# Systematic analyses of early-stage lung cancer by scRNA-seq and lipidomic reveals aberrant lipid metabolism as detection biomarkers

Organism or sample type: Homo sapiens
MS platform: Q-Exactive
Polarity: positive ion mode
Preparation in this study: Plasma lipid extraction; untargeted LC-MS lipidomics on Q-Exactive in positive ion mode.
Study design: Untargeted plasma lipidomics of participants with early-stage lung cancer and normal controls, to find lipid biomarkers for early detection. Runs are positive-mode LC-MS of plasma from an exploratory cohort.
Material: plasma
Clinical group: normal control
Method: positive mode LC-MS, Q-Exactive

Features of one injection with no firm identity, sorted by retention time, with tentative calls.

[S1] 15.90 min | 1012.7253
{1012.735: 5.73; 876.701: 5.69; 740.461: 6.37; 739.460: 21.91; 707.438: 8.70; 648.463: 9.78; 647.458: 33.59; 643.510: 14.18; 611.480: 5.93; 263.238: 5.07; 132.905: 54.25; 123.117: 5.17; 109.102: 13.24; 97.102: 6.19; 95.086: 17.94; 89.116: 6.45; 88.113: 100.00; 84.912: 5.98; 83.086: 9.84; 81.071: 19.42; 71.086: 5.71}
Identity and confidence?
Fragments with one fitting formula: 109.102 C8H13+, 97.102 C7H13+, 95.086 C7H11+, 88.113 C5H14N+, 83.086 C6H11+, 81.071 C6H9+, 71.086 C5H11+.

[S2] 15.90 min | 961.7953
{914.795: 13.35; 903.743: 11.25 = C52H104O9P+ (C2H6N2 lost); 902.730: 20.25 = C51H101NO9P+ (C3H9N lost); 901.721: 10.66; 701.919: 10.98; 540.068: 10.07; 259.758: 9.20; 257.085: 9.36; 132.906: 67.54; 109.102: 11.15 = C8H13+; 102.128: 21.15 = C6H16N+; 95.086: 16.85 = C7H11+; 91.930: 14.80; 88.113: 100.00 = C5H14N+; 84.912: 39.23; 82.946: 12.33; 80.948: 11.58; 71.086: 7.41 = C5H11+}
What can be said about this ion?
Tentatively the lipid PS O-48:1 (C54H106NO9P, [M+NH4]+). Confidence 0.67.

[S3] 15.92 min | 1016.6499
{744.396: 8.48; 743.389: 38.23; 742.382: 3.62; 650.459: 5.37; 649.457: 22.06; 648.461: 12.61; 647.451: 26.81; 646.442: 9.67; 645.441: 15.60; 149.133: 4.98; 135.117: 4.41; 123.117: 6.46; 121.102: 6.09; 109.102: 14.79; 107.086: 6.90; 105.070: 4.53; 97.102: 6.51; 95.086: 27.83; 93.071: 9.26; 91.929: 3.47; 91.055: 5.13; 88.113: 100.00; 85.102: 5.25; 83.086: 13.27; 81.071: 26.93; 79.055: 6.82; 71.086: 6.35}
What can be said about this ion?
Fragments with one fitting formula: 121.102 C9H13+, 109.102 C8H13+, 107.086 C8H11+, 97.102 C7H13+, 95.086 C7H11+, 93.071 C7H9+, 91.055 C7H7+, 88.113 C5H14N+, 85.102 C6H13+, 83.086 C6H11+, 81.071 C6H9+, 79.055 C6H7+, 71.086 C5H11+.

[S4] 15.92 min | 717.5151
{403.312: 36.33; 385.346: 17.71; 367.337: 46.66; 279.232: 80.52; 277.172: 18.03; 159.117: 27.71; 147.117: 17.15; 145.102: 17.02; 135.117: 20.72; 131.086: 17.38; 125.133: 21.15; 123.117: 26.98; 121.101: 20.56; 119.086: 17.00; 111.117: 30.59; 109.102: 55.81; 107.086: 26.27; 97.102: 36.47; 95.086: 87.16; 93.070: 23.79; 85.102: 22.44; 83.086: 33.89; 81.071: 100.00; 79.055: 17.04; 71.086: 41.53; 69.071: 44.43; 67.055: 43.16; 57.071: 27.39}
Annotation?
Fragments with one fitting formula: 147.117 C11H15+, 125.133 C9H17+, 123.117 C9H15+, 119.086 C9H11+, 111.117 C8H15+, 109.102 C8H13+, 107.086 C8H11+, 97.102 C7H13+, 95.086 C7H11+, 93.070 C7H9+, 85.102 C6H13+, 83.086 C6H11+, 81.071 C6H9+, 79.055 C6H7+, 71.086 C5H11+, 69.071 C5H9+, 67.055 C5H7+, 57.071 C4H9+. Ranked ion formulas (unconfirmed): C39H73O11+ (95% of fragment height).

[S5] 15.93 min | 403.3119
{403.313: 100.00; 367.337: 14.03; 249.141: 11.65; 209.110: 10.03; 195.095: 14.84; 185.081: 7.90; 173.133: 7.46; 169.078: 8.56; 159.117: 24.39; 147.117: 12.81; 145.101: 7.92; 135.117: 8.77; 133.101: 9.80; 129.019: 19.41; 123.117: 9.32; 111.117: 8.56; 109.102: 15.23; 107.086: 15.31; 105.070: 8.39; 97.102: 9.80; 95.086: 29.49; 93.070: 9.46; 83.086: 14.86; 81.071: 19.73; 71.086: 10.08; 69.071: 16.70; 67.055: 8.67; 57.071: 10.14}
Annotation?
Losses from the precursor: HCl to 367.337. Fragments with one fitting formula: 111.117 C8H15+, 109.102 C8H13+, 107.086 C8H11+, 105.070 C8H9+, 97.102 C7H13+, 95.086 C7H11+, 93.070 C7H9+, 83.086 C6H11+, 81.071 C6H9+, 71.086 C5H11+, 69.071 C5H9+, 67.055 C5H7+, 57.071 C4H9+. Ranked ion formulas (unconfirmed): C28H39N2+ (84% of fragment height).

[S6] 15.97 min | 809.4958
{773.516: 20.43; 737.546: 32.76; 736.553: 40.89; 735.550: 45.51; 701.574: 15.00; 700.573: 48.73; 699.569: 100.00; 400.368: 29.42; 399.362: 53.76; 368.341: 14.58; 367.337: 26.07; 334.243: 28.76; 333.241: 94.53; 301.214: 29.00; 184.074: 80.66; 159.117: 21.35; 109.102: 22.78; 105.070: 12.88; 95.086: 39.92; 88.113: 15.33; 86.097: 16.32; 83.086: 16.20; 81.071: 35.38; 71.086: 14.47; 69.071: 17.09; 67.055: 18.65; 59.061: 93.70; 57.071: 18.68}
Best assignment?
Fragments with one fitting formula: 109.102 C8H13+, 105.070 C8H9+, 95.086 C7H11+, 88.113 C5H14N+, 86.097 C5H12N+, 83.086 C6H11+, 81.071 C6H9+, 71.086 C5H11+, 69.071 C5H9+, 67.055 C5H7+, 59.061 C2H7N2+, 57.071 C4H9+.

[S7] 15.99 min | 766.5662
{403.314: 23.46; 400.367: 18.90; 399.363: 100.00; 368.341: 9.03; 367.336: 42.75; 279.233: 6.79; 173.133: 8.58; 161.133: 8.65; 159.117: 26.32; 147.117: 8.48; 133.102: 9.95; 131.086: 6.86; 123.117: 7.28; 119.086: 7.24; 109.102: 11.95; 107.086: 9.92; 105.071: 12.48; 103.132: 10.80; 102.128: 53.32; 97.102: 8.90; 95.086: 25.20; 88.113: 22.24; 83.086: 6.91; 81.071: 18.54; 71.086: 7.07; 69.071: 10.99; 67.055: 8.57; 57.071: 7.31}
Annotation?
Fragments with one fitting formula: 147.117 C11H15+, 119.086 C9H11+, 109.102 C8H13+, 107.086 C8H11+, 105.071 C8H9+, 102.128 C6H16N+, 97.102 C7H13+, 95.086 C7H11+, 88.113 C5H14N+, 83.086 C6H11+, 81.071 C6H9+, 71.086 C5H11+, 69.071 C5H9+, 67.055 C5H7+, 57.071 C4H9+.

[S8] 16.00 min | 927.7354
{927.741: 100.00 = precursor; 648.510: 1.21; 647.504: 3.68; 623.496: 1.29; 135.117: 1.20 = C10H15+; 133.101: 1.21 = C10H13+; 123.118: 2.89 = C9H15+; 121.102: 2.57 = C9H13+; 119.086: 1.16 = C9H11+; 109.102: 3.63 = C8H13+; 107.086: 3.62 = C8H11+; 105.071: 2.91 = C8H9+; 103.085: 3.91; 103.077: 1.72 = C5H11O2+; 102.128: 10.47; 97.102: 3.08 = C7H13+; 95.086: 12.41 = C7H11+; 93.071: 5.00 = C7H9+; 91.932: 3.90; 91.055: 4.44 = C7H7+; 88.113: 23.55; 83.086: 3.99 = C6H11+; 81.071: 11.01 = C6H9+; 79.055: 5.40 = C6H7+; 74.097: 20.59; 74.061: 3.06; 69.071: 4.16 = C5H9+; 67.055: 12.13 = C5H7+}
What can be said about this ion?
Ion formula probably C59H100NaO6+. Confidence 0.76.

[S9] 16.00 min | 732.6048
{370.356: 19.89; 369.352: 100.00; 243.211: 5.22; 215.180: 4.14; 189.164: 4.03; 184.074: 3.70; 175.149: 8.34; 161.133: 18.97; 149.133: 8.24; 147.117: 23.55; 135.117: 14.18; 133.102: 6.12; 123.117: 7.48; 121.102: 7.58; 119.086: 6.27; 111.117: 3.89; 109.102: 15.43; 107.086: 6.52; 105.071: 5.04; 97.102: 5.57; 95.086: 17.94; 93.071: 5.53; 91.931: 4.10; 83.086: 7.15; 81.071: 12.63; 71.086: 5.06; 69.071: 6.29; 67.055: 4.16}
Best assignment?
Fragments with one fitting formula: 123.117 C9H15+, 121.102 C9H13+, 119.086 C9H11+, 109.102 C8H13+, 107.086 C8H11+, 105.071 C8H9+, 97.102 C7H13+, 95.086 C7H11+, 93.071 C7H9+, 83.086 C6H11+, 81.071 C6H9+, 71.086 C5H11+, 69.071 C5H9+.

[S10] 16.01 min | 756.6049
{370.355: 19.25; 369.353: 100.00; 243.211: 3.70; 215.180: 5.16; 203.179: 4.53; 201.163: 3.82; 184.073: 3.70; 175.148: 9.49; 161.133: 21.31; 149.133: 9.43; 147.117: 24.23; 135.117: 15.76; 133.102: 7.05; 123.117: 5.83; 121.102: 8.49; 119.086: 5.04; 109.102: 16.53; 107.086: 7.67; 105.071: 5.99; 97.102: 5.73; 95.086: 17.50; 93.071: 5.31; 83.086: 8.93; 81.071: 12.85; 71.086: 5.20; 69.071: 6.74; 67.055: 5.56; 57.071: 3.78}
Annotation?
Fragments with one fitting formula: 149.133 C11H17+, 135.117 C10H15+, 123.117 C9H15+, 121.102 C9H13+, 119.086 C9H11+, 109.102 C8H13+, 107.086 C8H11+, 105.071 C8H9+, 97.102 C7H13+, 95.086 C7H11+, 93.071 C7H9+, 83.086 C6H11+, 81.071 C6H9+, 71.086 C5H11+, 69.071 C5H9+, 67.055 C5H7+.

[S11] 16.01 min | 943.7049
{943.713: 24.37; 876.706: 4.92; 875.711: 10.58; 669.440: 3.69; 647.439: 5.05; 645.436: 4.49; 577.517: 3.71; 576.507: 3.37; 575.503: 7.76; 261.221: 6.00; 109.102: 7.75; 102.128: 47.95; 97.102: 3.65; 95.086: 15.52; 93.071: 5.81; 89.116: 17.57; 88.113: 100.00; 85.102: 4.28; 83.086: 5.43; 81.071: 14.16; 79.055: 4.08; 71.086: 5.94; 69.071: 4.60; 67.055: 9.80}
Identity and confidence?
Fragments with one fitting formula: 109.102 C8H13+, 102.128 C6H16N+, 95.086 C7H11+, 93.071 C7H9+, 88.113 C5H14N+, 83.086 C6H11+, 81.071 C6H9+, 71.086 C5H11+, 67.055 C5H7+.

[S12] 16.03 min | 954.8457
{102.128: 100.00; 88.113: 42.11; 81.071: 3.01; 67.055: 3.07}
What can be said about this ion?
Fragments with one fitting formula: 102.128 C6H16N+, 88.113 C5H14N+.

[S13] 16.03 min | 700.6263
{683.607: 7.35 = C42H83O4S+ (NH3 lost); 414.312: 6.54; 413.309: 43.73; 161.027: 8.39 = C6H9O3S+; 144.019: 4.01; 143.017: 100.00 = C6H7O2S+; 115.022: 30.81 = C5H7OS+; 89.006: 49.29 = C3H5OS+; 73.029: 10.93 = C3H5O2+; 71.086: 3.42; 55.019: 52.83 = C3H3O+}
Which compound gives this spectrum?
Ion formula probably C42H86NO4S+. Confidence 0.58.
Candidates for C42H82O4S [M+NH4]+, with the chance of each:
CC(C)CCCCCCCCCCCCCCCOC(=O)CCSCCC(=O)OCCCCCCCCCCCCCCCC(C)C: 0.20
octadecyl 3-(3-octadecoxy-3-oxopropyl)sulfanylpropanoate, CCCCCCCCCCCCCCCCCCOC(=O)CCSCCC(=O)OCCCCCCCCCCCCCCCCCC: 0.11
CCCCCCCCC(CCCCCCCC)COC(=O)CCSCCC(=O)OCC(CCCCCCCC)CCCCCCCC: 0.07
other: 0.62

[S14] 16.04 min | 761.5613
{761.550: 63.18; 726.586: 7.90; 725.587: 22.28; 393.299: 18.27; 370.354: 8.09; 369.353: 17.42; 358.245: 3.82; 357.241: 61.08; 185.078: 11.87; 184.074: 100.00 = C5H15NO4P+; 161.133: 6.42 = C12H17+; 149.133: 3.55; 147.117: 9.34 = C11H15+; 135.117: 6.77 = C10H15+; 125.000: 9.86 = C2H6O4P+; 121.102: 7.06 = C9H13+; 109.102: 9.14 = C8H13+; 107.086: 3.03; 105.070: 3.12; 95.086: 6.73 = C7H11+; 91.930: 12.04; 91.058: 6.07; 86.097: 18.90 = C5H12N+; 83.086: 3.63; 81.071: 9.00 = C6H9+; 59.061: 27.20 = C2H7N2+}
What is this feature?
Tentatively the lipid SM 39:7;O2 (C44H77N2O6P, [M+H]+). Confidence 0.52.

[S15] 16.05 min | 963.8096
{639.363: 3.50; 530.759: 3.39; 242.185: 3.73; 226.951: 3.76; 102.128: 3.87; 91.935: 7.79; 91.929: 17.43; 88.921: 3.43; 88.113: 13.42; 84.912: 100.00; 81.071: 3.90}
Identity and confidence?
Ion formula probably C61H107N2O6+. Another ion of the same compound would help confirm this. Much of the strong signal is not assigned to this ion.
